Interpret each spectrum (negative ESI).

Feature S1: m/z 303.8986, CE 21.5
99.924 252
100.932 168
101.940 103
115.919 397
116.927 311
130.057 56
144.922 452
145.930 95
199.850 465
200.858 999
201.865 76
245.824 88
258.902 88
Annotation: Reads as inorganic or metal-containing ion. Observed at 7.5 min.

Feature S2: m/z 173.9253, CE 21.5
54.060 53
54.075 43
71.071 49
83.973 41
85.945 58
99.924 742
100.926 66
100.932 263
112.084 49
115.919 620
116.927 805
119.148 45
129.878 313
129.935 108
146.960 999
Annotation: Reads as inorganic or metal-containing ion. Observed at 7.5 min.

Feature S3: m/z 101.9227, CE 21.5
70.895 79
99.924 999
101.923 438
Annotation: Reads as inorganic or metal-containing ion. A better scan would help confirm this. The spectrum may be mixed. Observed at 7.5 min.

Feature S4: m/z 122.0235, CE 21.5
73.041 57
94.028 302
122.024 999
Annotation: Reads as inorganic or metal-containing ion. A better scan would help confirm this. Observed at 7.5 min.

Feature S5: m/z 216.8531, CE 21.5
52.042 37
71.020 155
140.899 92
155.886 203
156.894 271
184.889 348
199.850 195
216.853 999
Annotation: Reads as inorganic or metal-containing ion. The spectrum may be mixed. Observed at 7.5 min.

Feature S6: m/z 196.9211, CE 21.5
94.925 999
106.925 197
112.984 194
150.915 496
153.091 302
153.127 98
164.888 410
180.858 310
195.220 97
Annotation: Reads as inorganic or metal-containing ion. Observed at 7.5 min.

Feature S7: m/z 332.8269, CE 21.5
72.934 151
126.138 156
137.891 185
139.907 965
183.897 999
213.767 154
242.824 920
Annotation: Reads as inorganic or metal-containing ion. Observed at 7.5 min.

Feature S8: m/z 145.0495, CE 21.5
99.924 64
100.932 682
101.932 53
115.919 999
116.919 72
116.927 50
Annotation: Reads as inorganic or metal-containing ion. The spectrum may be mixed. Observed at 7.5 min.

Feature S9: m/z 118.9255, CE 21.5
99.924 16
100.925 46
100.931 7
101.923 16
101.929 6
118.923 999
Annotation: Reads as inorganic or metal-containing ion. Observed at 7.5 min.

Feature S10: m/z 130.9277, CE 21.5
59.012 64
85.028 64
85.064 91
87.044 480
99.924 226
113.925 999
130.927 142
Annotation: Reads as inorganic or metal-containing ion. Observed at 7.5 min.

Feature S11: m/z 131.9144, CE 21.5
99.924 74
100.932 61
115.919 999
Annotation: Reads as inorganic or metal-containing ion. A better scan would help confirm this. Observed at 7.5 min.

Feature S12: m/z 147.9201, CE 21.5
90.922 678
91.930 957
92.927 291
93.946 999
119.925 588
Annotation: Reads as inorganic or metal-containing ion. Observed at 7.5 min.

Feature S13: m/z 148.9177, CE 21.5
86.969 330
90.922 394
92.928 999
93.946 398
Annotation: Reads as inorganic or metal-containing ion. Observed at 7.5 min.

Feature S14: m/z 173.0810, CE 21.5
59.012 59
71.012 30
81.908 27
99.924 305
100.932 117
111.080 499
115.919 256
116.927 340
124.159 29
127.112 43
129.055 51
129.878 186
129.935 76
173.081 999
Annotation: Reads as inorganic or metal-containing ion. Observed at 7.5 min.

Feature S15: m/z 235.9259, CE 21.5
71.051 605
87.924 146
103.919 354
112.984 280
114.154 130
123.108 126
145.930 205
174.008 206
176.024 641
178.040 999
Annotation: Reads as inorganic or metal-containing ion. A better scan would help confirm this. Observed at 7.5 min.

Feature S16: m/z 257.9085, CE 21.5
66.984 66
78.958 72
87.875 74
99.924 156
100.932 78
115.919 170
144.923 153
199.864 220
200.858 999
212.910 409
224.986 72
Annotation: Reads as inorganic or metal-containing ion. Observed at 7.5 min.

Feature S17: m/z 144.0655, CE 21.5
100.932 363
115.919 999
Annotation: Reads as inorganic or metal-containing ion. Observed at 7.5 min.

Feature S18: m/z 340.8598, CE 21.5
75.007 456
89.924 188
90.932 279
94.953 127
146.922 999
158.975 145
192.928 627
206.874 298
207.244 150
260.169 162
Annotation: Reads as inorganic or metal-containing ion. The spectrum may be mixed. Observed at 7.5 min.

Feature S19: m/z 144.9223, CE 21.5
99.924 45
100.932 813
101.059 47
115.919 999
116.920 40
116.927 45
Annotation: Reads as inorganic or metal-containing ion. Observed at 7.5 min.

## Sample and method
Species: Solanum lycopersicum
MS platform: Thermo Q Exactive Plus Orbitrap
Sample metadata: material: roots; extract: isopropanol/chloroform/methanol lipid extraction; strain: Moneymaker; method: C30 reversed phase, negative mode; treatment: control (no waterlogging); chromatography: Reversed phase; Thermo Accucore C30 (150 x 2.1mm,2.6um)
Project: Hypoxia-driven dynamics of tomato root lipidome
